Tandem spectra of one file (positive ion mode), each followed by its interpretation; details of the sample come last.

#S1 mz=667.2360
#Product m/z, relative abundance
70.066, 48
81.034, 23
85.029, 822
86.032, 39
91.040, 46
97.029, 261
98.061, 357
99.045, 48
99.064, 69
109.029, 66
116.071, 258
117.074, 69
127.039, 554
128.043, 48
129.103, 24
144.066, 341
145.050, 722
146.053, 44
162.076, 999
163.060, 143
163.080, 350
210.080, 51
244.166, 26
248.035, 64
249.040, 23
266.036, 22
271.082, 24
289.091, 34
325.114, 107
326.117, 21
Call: Small ions: 163.060 C6H11O5+, 145.050 C6H9O4+, 144.066 C6H10NO3+, 127.039 C6H7O3+, 116.071 C5H10NO2+, 109.029 C6H5O2+, 98.061 C5H8NO+, 97.029 C5H5O2+, 85.029 C4H5O2+. Formula: undetermined. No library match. RT = 72 s

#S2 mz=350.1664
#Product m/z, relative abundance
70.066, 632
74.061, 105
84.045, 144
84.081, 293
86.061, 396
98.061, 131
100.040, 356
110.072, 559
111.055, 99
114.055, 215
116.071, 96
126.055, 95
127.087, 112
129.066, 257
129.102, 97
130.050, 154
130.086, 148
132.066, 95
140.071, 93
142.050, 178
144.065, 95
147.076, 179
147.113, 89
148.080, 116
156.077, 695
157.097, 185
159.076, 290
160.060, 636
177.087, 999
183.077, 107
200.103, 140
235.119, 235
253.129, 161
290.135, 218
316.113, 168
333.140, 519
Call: Likely N=C(N)NCC(O)CC(NCCNC(CC(=O)O)C(=O)O)C(=O)O (C12H23N5O7, [M+H]+). Class: Carboxylic acids and derivatives. (p = 0.71). RT = 65 s.
Peaks: m/z 70.066 C4H8N+ | m/z 74.061 C3H8NO+ | m/z 84.045 C4H6NO+ | m/z 84.081 C5H10N+ | m/z 86.061 C4H8NO+ | m/z 98.061 C5H8NO+ | m/z 100.040 C4H6NO2+ | m/z 110.072 C5H8N3+ | m/z 111.055 C5H7N2O+ | m/z 114.055 C5H8NO2+ | m/z 116.071 C5H10NO2+ | m/z 126.055 C6H8NO2+ | m/z 127.087 C6H11N2O+ | m/z 129.066 C5H9N2O2+ | m/z 129.102 C6H13N2O+ | m/z 130.050 C5H8NO3+ | m/z 130.086 C6H12NO2+ | m/z 132.066 C5H10NO3+ | m/z 140.071 C7H10NO2+ | m/z 142.050 C6H8NO3+ | m/z 144.065 C6H10NO3+ | m/z 147.076 C5H11N2O3+ | m/z 147.113 C6H15N2O2+ | m/z 156.077 C6H10N3O2+ | m/z 157.097 C7H13N2O2+ | m/z 159.076 C6H11N2O3+ | m/z 160.060 C6H10NO4+ (piece *CCNC(CC(=O)O)C(=O)O) | m/z 177.087 C6H13N2O4+ (piece *NCCNC(CC(=O)O)C(=O)O) | m/z 183.077 C8H11N2O3+ | m/z 200.103 C8H14N3O3+ | m/z 290.135 C11H20N3O6+ (CH4N2O lost) | m/z 333.140 C12H21N4O7+ (NH3 lost)
Possible structures for C12H23N5O7 [M+H]+ (probability): N=C(N)NCC(O)CC(NCCNC(CC(=O)O)C(=O)O)C(=O)O: 0.71 | something else: 0.29

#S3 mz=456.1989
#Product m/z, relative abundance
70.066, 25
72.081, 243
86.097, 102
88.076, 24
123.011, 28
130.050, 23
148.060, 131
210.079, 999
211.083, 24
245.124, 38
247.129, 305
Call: Small ions: 86.097 C5H12N+, 72.081 C4H10N+. Formula: undetermined. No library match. RT = 76 s

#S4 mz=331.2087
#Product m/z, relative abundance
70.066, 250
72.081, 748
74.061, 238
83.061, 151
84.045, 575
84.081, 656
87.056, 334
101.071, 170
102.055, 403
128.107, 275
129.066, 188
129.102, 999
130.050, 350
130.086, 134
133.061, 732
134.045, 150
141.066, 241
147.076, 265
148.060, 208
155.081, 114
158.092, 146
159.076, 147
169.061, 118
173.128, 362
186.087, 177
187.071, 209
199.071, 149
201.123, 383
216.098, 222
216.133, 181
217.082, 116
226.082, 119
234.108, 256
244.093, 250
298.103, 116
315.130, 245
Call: Small ions: 173.128 C8H17N2O2+, 141.066 C6H9N2O2+, 130.086 C6H12NO2+, 130.050 C5H8NO3+, 129.102 C6H13N2O+, 129.066 C5H9N2O2+, 128.107 C7H14NO+, 102.055 C4H8NO2+, 101.071 C4H9N2O+, 87.056 C3H7N2O+, 84.081 C5H10N+, 84.045 C4H6NO+, 83.061 C4H7N2+, 74.061 C3H8NO+, 72.081 C4H10N+, 70.066 C4H8N+. Formula candidates: C13H27N6O4+ (score 0.23, explains 92%). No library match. RT = 69 s

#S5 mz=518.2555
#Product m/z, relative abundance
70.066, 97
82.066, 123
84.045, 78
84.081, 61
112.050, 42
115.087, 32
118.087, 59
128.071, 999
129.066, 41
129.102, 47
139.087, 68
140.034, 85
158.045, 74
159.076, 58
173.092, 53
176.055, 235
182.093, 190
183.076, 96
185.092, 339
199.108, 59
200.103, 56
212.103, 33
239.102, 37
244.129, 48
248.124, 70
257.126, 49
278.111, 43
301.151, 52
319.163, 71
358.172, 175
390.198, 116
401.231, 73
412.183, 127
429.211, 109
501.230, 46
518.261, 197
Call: Small ions: 173.092 C7H13N2O3+, 159.076 C6H11N2O3+, 158.045 C6H8NO4+, 140.034 C6H6NO3+, 139.087 C7H11N2O+, 128.071 C6H10NO2+, 118.087 C5H12NO2+, 84.081 C5H10N+, 84.045 C4H6NO+, 82.066 C5H8N+, 70.066 C4H8N+. Formula candidates: C19H40N3O13+ (score 0.10, explains 96%). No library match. RT = 67 s

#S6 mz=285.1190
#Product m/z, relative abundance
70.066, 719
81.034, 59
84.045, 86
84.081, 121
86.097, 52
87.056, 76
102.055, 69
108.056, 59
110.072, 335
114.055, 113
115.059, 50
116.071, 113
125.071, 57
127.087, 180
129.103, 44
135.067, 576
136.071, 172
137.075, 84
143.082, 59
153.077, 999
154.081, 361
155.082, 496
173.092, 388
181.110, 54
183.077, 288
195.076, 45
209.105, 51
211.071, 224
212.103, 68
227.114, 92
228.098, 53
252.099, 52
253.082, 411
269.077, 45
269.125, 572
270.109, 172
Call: Ion C11H17N4O5+, likely [M+H]+ of C11H16N4O5; structure open. (p = 0.77). RT = 72 s.
Peaks: m/z 70.066 C4H8N+ | m/z 81.034 C5H5O+ | m/z 84.045 C4H6NO+ | m/z 84.081 C5H10N+ | m/z 86.097 C5H12N+ | m/z 87.056 C3H7N2O+ | m/z 102.055 C4H8NO2+ | m/z 108.056 C5H6N3+ | m/z 110.072 C5H8N3+ | m/z 114.055 C5H8NO2+ | m/z 116.071 C5H10NO2+ | m/z 125.071 C6H9N2O+ | m/z 127.087 C6H11N2O+ | m/z 129.103 C6H13N2O+ | m/z 135.067 C6H7N4+ | m/z 143.082 C6H11N2O2+ | m/z 153.077 C6H9N4O+ | m/z 155.082 C7H11N2O2+ | m/z 173.092 C7H13N2O3+ | m/z 183.077 C8H11N2O3+ | m/z 195.076 C9H11N2O3+ (C2H6N2O2 lost) | m/z 211.071 C9H11N2O4+ (C2H6N2O lost) | m/z 212.103 C9H14N3O3+ (C2H3NO2 lost) | m/z 227.114 C9H15N4O3+ (C2H2O2 lost) | m/z 228.098 C9H14N3O4+ (C2H3NO lost)
Possible structures for C11H16N4O5 [M+H]+ (probability): coformycin, OCC1OC(n2cnc3c2NC=NCC3O)C(O)C1O: 0.24 | something else: 0.76

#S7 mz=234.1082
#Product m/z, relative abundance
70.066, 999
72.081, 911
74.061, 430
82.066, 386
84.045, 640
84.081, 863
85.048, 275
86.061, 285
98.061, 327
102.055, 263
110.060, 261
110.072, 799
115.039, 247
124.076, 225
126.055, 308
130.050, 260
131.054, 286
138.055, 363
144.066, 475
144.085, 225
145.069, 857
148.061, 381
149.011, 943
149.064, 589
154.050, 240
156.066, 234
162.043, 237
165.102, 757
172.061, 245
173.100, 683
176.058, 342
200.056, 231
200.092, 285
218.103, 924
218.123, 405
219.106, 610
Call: Ion formula probably C8H16N3O5+. This spectrum alone may not be enough to confirm it. (p = 0.67). RT = 63 s.
Peaks: m/z 70.066 C4H8N+ | m/z 72.081 C4H10N+ | m/z 74.061 C3H8NO+ | m/z 82.066 C5H8N+ | m/z 84.045 C4H6NO+ | m/z 84.081 C5H10N+ | m/z 86.061 C4H8NO+ | m/z 98.061 C5H8NO+ | m/z 102.055 C4H8NO2+ | m/z 110.060 C6H8NO+ | m/z 110.072 C5H8N3+ | m/z 115.039 C5H7O3+ | m/z 124.076 C7H10NO+ | m/z 126.055 C6H8NO2+ | m/z 130.050 C5H8NO3+ | m/z 138.055 C7H8NO2+ (CH8N2O3 lost) | m/z 144.066 C6H10NO3+ (C2H6N2O2 lost) | m/z 148.061 C5H10NO4+ (C3H6N2O lost) | m/z 154.050 C7H8NO3+ (CH8N2O2 lost) | m/z 156.066 C7H10NO3+ (CH6N2O2 lost) | m/z 162.043 C8H6N2O2+• | m/z 172.061 C7H10NO4+ (CH6N2O lost)
Possible structures for C8H15N3O5 [M+H]+ (probability): Ser-Gln, NC(=O)CCC(NC(=O)C(N)CO)C(=O)O: 0.18 | something else: 0.82

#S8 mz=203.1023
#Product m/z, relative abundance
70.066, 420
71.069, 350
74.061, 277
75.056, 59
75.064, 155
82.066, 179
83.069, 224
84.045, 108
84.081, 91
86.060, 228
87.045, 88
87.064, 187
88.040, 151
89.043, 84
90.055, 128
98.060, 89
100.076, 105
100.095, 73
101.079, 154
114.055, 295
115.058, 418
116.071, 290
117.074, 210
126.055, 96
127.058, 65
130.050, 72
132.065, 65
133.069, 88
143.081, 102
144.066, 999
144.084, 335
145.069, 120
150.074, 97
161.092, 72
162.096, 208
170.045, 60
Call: Ion formula probably C8H15N2O4+. (p = 0.78). RT = 64 s.
Peaks: m/z 70.066 C4H8N+ | m/z 74.061 C3H8NO+ | m/z 75.056 C2H7N2O+ | m/z 82.066 C5H8N+ | m/z 84.045 C4H6NO+ | m/z 84.081 C5H10N+ | m/z 86.060 C4H8NO+ | m/z 87.045 C4H7O2+ | m/z 88.040 C3H6NO2+ | m/z 90.055 C3H8NO2+ | m/z 98.060 C5H8NO+ | m/z 100.076 C5H10NO+ | m/z 114.055 C5H8NO2+ (C3H7NO2 lost) | m/z 116.071 C5H10NO2+ (C3H5NO2 lost) | m/z 126.055 C6H8NO2+ (C2H7NO2 lost) | m/z 130.050 C5H8NO3+ (C3H7NO lost) | m/z 132.065 C5H10NO3+ (C3H5NO lost) | m/z 143.081 C6H11N2O2+ (C2H4O2 lost) | m/z 144.066 C6H10NO3+ (C2H5NO lost) | m/z 161.092 C6H13N2O3+ (C2H2O lost)

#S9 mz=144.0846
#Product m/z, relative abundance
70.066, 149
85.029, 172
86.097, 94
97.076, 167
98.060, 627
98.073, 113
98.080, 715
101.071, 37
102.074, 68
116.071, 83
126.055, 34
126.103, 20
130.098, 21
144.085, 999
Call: Neutral losses: CH2O2 to 98.080. Small ions: 86.097 C5H12N+, 70.066 C4H8N+. Formula: undetermined. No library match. RT = 70 s

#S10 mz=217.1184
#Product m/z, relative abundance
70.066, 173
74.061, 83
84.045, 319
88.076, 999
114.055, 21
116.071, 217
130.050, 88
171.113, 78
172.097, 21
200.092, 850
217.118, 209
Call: [M+H]+ of C9H16N2O4; best candidate, uncertain: 2-amino-5-morpholin-4-yl-5-oxopentanoic acid, NC(CCC(=O)N1CCOCC1)C(=O)O. Class: Carboxylic acids and derivatives. (p = 0.64). RT = 75 s.
Peaks: m/z 70.066 C4H8N+ | m/z 74.061 C3H8NO+ | m/z 84.045 C4H6NO+ | m/z 88.076 C4H10NO+ | m/z 116.071 C5H10NO2+ | m/z 130.050 C5H8NO3+ (C4H9NO lost) | m/z 171.113 C8H15N2O2+ (CH2O2 lost) | m/z 200.092 C9H14NO4+ (NH3 lost) | m/z 217.118 precursor
Possible structures for C9H16N2O4 [M+H]+ (probability): 2-amino-5-morpholin-4-yl-5-oxopentanoic acid, NC(CCC(=O)N1CCOCC1)C(=O)O: 0.64 | something else: 0.36

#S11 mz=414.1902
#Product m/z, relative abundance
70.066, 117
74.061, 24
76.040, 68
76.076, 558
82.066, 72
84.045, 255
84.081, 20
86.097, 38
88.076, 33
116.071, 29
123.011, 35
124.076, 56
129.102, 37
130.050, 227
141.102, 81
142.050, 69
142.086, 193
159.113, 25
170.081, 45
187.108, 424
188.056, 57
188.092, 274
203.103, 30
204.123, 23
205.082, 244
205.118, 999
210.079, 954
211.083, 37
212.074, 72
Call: Small ions: 142.086 C7H12NO2+, 142.050 C6H8NO3+, 141.102 C7H13N2O+, 130.050 C5H8NO3+, 124.076 C7H10NO+, 84.045 C4H6NO+, 82.066 C5H8N+, 76.076 C3H10NO+, 76.040 C2H6NO2+, 70.066 C4H8N+. Formula: undetermined. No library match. RT = 75 s

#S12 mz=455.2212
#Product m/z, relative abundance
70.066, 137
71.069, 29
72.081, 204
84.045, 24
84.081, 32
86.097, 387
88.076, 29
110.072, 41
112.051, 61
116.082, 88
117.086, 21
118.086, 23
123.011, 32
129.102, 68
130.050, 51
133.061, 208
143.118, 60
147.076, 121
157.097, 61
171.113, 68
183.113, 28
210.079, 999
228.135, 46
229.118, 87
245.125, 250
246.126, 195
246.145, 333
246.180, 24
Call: Small ions: 171.113 C8H15N2O2+, 157.097 C7H13N2O2+, 147.076 C5H11N2O3+, 143.118 C7H15N2O+, 130.050 C5H8NO3+, 129.102 C6H13N2O+, 116.082 C4H10N3O+, 112.051 C4H6N3O+, 86.097 C5H12N+, 72.081 C4H10N+, 70.066 C4H8N+. Formula: undetermined. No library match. RT = 78 s

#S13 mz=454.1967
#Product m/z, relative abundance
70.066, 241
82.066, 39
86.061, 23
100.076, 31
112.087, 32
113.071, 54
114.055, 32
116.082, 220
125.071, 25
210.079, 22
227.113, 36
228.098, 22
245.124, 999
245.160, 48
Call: Small ions: 116.082 C4H10N3O+, 113.071 C5H9N2O+, 70.066 C4H8N+. Formula: undetermined. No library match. RT = 76 s

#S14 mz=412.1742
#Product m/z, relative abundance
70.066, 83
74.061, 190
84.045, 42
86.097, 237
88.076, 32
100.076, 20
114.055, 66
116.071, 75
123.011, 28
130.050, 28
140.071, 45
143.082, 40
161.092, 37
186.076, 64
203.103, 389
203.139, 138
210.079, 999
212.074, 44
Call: Small ions: 116.071 C5H10NO2+, 114.055 C5H8NO2+, 86.097 C5H12N+, 74.061 C3H8NO+, 70.066 C4H8N+. Formula: undetermined. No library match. RT = 74 s

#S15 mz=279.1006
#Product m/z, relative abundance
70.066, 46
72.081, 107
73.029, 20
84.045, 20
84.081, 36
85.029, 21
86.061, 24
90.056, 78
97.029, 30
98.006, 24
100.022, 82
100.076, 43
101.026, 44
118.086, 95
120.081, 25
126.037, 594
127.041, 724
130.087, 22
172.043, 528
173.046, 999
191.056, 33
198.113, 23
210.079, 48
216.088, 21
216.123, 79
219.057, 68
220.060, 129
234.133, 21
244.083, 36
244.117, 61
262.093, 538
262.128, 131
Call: Small ions: 118.086 C5H12NO2+, 90.056 C3H8NO2+, 72.081 C4H10N+. Formula: undetermined. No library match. RT = 79 s

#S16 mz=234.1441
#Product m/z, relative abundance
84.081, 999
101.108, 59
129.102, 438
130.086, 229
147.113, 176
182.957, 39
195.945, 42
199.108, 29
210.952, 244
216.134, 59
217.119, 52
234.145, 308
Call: [M+H]+ of C9H19N3O4; probably Seryl-lysine, NCCCCC(NC(=O)C(N)CO)C(=O)O or a near isomer. Class: Carboxylic acids and derivatives. (p = 0.76). RT = 51 s.
Peaks: m/z 84.081 C5H10N+ | m/z 101.108 C5H13N2+ | m/z 129.102 C6H13N2O+ | m/z 130.086 C6H12NO2+ | m/z 147.113 C6H15N2O2+ (C3H5NO2 lost) | m/z 216.134 C9H18N3O3+ (H2O lost) | m/z 217.119 C9H17N2O4+ (NH3 lost) | m/z 234.145 precursor
Possible structures for C9H19N3O4 [M+H]+ (probability): Seryl-lysine, NCCCCC(NC(=O)C(N)CO)C(=O)O: 0.76 | something else: 0.24

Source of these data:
Organism: Streptomyces clavuligerus
MS platform: Q Exactive
Study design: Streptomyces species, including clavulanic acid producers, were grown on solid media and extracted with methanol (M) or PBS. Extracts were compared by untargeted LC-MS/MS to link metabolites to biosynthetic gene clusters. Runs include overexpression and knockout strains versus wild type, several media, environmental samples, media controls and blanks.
This injection: genotype: nocE overexpression; extract: methanol
Title: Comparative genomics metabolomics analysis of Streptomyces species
